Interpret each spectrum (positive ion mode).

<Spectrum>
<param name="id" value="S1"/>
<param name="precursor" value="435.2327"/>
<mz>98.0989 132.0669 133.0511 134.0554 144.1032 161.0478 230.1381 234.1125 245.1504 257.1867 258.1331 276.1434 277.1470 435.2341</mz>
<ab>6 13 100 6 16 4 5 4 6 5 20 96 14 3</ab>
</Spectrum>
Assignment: By mass alone: 144.1032 C7H14NO2+, 132.0669 C5H10NO3+. No formula scored well. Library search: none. tR 185 s.

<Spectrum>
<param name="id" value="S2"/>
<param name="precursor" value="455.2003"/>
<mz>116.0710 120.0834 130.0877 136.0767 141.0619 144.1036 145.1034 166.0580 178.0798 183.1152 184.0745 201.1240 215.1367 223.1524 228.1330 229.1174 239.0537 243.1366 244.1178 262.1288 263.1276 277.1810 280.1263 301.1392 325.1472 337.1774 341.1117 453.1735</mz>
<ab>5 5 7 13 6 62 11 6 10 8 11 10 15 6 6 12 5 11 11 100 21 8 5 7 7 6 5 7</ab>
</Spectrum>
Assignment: By mass alone: 144.1036 C7H14NO2+, 136.0767 C8H10NO+, 130.0877 C6H12NO2+, 116.0710 C5H10NO2+. No formula scored well. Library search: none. tR 178 s.

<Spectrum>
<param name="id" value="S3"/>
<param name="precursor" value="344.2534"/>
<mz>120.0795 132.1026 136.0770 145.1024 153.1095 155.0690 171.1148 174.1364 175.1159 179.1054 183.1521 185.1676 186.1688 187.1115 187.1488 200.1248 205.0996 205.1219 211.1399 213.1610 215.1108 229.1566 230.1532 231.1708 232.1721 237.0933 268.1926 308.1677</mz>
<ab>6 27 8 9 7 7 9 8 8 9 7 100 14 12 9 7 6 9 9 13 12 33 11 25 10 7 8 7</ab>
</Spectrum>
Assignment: Ion formula probably C17H34N3O4+. A better scan would help confirm this. tR 183 s.

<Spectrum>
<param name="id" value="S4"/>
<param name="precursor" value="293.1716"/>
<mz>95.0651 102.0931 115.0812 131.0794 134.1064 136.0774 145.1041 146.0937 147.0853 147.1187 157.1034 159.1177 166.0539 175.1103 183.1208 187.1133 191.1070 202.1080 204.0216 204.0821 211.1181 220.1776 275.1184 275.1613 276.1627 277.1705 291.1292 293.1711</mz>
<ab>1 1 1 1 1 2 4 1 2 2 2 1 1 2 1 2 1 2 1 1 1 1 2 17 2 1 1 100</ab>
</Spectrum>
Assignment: By mass alone: 136.0774 C8H10NO+. Tentative formulas, best first: C12H25N2O6+ 0.15. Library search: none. tR 167 s.

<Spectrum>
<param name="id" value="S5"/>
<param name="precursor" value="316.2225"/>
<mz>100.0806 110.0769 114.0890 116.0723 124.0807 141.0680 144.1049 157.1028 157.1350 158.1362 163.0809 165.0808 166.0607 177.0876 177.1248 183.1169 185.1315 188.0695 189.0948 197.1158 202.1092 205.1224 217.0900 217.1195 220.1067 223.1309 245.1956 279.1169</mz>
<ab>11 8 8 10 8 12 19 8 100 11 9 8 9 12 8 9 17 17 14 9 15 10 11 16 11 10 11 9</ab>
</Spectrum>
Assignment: By mass alone: 157.1350 C8H17N2O+, 116.0723 C5H10NO2+. Tentative formulas, best first: C15H30N3O4+ 0.10. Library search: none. tR 169 s.

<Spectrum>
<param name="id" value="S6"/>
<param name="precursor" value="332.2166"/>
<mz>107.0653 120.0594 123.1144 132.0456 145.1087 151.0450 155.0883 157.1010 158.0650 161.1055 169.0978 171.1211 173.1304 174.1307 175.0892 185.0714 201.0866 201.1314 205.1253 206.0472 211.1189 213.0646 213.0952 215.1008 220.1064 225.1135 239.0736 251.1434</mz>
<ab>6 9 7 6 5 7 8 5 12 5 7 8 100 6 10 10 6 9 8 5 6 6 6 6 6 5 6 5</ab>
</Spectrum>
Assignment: Ion formula probably C15H30N3O5+. A better scan would help confirm this. tR 177 s.
Candidates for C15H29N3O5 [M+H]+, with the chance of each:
  Ser-Leu-Leu, CC(C)CC(NC(=O)C(CC(C)C)NC(=O)C(N)CO)C(=O)O, p=11%
  Ser-Ile-Ile, CCC(C)C(NC(=O)C(NC(=O)C(N)CO)C(C)CC)C(=O)O, p=11%
  Thr-Val-Leu, CC(C)CC(NC(=O)C(NC(=O)C(N)C(C)O)C(C)C)C(=O)O, p=8%
  Ser-Ile-Leu, CCC(C)C(NC(=O)C(N)CO)C(=O)NC(CC(C)C)C(=O)O, p=6%
  Ser-Leu-Ile, CCC(C)C(NC(=O)C(CC(C)C)NC(=O)C(N)CO)C(=O)O, p=5%
  not listed, p=59%

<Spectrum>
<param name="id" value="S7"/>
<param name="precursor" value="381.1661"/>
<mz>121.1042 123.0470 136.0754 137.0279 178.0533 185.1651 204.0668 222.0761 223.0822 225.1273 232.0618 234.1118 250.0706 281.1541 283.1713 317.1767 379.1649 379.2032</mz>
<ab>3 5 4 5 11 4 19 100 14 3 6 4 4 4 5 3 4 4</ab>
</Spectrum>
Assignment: Ion C18H25N2O7+, likely [M+H]+ of C18H24N2O7; structure open. Likely class: Carboxylic acids and derivatives. tR 192 s.

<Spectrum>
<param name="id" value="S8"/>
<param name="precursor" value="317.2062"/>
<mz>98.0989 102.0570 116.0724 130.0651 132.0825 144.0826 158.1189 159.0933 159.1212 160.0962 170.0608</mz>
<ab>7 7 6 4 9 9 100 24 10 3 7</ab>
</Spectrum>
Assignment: Ion C15H29N2O5+, likely [M+H]+ of C15H28N2O5; structure open. Likely class: Carboxylic acids and derivatives. tR 189 s.

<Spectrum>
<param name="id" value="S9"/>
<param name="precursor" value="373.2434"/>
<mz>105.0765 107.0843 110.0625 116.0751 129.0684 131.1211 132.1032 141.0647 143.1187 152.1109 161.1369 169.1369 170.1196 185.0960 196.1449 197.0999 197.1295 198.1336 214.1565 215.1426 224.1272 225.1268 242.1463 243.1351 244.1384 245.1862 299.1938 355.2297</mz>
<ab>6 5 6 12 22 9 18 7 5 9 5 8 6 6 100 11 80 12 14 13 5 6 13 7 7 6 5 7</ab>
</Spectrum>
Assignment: Ion C17H33N4O5+, likely [M+H]+ of C17H32N4O5; structure open. tR 174 s.

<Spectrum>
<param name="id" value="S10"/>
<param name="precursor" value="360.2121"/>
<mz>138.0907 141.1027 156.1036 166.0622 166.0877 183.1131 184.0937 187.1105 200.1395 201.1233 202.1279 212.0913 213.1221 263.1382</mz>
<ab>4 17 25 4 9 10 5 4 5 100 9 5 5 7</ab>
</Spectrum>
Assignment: Ion C16H30N3O6+, likely [M+H]+ of C16H29N3O6; structure open. tR 174 s.

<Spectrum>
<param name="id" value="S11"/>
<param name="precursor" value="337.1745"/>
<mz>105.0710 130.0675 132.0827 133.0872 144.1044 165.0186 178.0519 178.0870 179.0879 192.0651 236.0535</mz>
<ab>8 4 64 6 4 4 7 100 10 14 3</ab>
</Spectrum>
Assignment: Ion C17H25N2O5+, likely [M+H]+ of C17H24N2O5; structure open. Likely class: Carboxylic acids and derivatives. A better scan would help confirm this. tR 170 s.
Candidates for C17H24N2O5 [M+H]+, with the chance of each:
  CC(C)CC(NC(=O)C(Cc1ccccc1)NCC(=O)O)C(=O)O, p=31%
  not listed, p=69%

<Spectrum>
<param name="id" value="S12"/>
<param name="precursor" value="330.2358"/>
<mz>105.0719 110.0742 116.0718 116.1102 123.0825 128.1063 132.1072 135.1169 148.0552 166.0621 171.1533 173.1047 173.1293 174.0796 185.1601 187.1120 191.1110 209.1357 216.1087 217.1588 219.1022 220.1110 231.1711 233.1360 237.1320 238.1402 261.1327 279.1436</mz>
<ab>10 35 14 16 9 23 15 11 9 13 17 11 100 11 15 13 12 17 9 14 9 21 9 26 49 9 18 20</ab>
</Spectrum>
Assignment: Ion formula probably C16H32N3O4+. A better scan would help confirm this. tR 168 s.

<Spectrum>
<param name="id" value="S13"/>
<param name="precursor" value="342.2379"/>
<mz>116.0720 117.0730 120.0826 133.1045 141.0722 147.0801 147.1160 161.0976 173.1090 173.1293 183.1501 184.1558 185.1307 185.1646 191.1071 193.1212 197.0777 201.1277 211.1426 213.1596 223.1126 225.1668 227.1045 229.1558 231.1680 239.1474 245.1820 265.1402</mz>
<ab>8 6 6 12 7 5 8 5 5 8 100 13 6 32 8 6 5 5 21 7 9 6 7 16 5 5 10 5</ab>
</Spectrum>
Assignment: Ion formula probably C17H32N3O4+. Likely class: Carboxylic acids and derivatives. tR 178 s.
Candidates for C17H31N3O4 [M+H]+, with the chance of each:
  Pro-Ile-Ile, CCC(C)C(NC(=O)C(NC(=O)C1CCCN1)C(C)CC)C(=O)O, p=38%
  Pro-Leu-Ile, CCC(C)C(NC(=O)C(CC(C)C)NC(=O)C1CCCN1)C(=O)O, p=7%
  not listed, p=55%

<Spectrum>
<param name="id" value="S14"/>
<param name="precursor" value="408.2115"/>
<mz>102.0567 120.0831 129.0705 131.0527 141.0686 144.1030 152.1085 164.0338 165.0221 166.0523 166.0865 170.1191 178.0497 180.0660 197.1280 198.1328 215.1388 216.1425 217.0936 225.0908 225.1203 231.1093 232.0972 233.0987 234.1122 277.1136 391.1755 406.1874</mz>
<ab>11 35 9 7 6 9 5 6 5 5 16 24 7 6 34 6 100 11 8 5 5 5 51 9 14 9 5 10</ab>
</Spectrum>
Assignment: [M+H]+ of C20H29N3O6; a weak lead is Glu-Ile-Phe, CCC(C)C(NC(=O)C(N)CCC(=O)O)C(=O)NC(Cc1ccccc1)C(=O)O or something close to it. Likely class: Polypeptides. tR 181 s.
Candidates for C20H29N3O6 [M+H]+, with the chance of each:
  Glu-Ile-Phe, CCC(C)C(NC(=O)C(N)CCC(=O)O)C(=O)NC(Cc1ccccc1)C(=O)O, p=23%
  Glu-Leu-Phe, CC(C)CC(NC(=O)C(N)CCC(=O)O)C(=O)NC(Cc1ccccc1)C(=O)O, p=5%
  not listed, p=72%

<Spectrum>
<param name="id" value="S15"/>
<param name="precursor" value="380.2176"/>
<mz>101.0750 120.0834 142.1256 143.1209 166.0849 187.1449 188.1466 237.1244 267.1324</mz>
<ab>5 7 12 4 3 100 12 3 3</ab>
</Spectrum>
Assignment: Ion C19H30N3O5+, likely [M+H]+ of C19H29N3O5; structure open. Likely class: Polypeptides. tR 181 s.
Candidates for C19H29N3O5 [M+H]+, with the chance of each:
  Thr-Leu-Phe, CC(C)CC(NC(=O)C(N)C(C)O)C(=O)NC(Cc1ccccc1)C(=O)O, p=12%
  Thr-Ile-Phe, CCC(C)C(NC(=O)C(N)C(C)O)C(=O)NC(Cc1ccccc1)C(=O)O, p=11%
  not listed, p=77%

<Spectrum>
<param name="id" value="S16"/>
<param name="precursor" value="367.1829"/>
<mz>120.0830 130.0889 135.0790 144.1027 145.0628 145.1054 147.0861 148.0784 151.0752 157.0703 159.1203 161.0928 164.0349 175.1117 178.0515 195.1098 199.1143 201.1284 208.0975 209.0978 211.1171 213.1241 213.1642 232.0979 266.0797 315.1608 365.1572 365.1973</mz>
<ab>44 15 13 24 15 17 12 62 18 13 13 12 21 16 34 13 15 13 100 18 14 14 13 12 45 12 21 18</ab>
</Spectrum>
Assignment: Ion formula probably C18H27N2O6+. A better scan would help confirm this. tR 179 s.

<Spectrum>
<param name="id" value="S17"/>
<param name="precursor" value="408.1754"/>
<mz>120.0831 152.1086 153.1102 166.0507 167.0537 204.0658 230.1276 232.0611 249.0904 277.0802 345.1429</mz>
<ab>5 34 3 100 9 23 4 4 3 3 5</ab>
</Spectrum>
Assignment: Ion formula probably C19H26N3O7+. tR 186 s.

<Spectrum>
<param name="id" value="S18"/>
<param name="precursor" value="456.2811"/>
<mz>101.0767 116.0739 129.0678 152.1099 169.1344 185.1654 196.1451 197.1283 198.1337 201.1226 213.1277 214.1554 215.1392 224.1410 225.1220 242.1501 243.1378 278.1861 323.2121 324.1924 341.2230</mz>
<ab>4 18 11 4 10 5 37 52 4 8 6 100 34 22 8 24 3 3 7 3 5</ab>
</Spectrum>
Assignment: [M+H]+ of C21H37N5O6; a weak lead is Gln-Leu-Val-Pro, CC(C)CC(NC(=O)C(N)CCC(N)=O)C(=O)NC(C(=O)N1CCCC1C(=O)O)C(C)C or something close to it. Likely class: Carboxylic acids and derivatives. tR 167 s.
Candidates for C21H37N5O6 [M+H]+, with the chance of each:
  Gln-Leu-Val-Pro, CC(C)CC(NC(=O)C(N)CCC(N)=O)C(=O)NC(C(=O)N1CCCC1C(=O)O)C(C)C, p=23%
  CCC(C)C(NC(=O)C(N)CCC(N)=O)C(=O)NC(C(=O)N1CCCC1C(=O)O)C(C)C (in silico), p=6%
  not listed, p=71%

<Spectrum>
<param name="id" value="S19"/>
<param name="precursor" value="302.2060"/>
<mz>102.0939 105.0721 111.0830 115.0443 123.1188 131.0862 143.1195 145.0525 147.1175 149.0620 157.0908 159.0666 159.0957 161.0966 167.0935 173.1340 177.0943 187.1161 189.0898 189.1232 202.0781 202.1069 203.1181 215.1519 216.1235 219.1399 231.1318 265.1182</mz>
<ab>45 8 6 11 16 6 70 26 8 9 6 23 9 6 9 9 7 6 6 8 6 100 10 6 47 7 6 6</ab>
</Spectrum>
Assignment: Ion C14H28N3O4+, likely [M+H]+ of C14H27N3O4; structure open. A better scan would help confirm this. tR 177 s.
Candidates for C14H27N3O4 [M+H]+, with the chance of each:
  Gly-Ile-Leu, CCC(C)C(NC(=O)CN)C(=O)NC(CC(C)C)C(=O)O, p=9%
  Gly-Leu-Leu, CC(C)CC(NC(=O)C(CC(C)C)NC(=O)CN)C(=O)O, p=9%
  Gly-Ile-Ile, CCC(C)C(NC(=O)C(NC(=O)CN)C(C)CC)C(=O)O, p=8%
  Gly-Leu-Ile, CCC(C)C(NC(=O)C(CC(C)C)NC(=O)CN)C(=O)O, p=7%
  Ala-Val-Leu, CC(C)CC(NC(=O)C(NC(=O)C(C)N)C(C)C)C(=O)O, p=3%
  not listed, p=64%

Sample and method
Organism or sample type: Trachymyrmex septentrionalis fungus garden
MS platform: maXis
Extract: dichloromethane:methanol 2:1
Treatment: untreated (dry)
Time: day 2
Material: fungus garden
Data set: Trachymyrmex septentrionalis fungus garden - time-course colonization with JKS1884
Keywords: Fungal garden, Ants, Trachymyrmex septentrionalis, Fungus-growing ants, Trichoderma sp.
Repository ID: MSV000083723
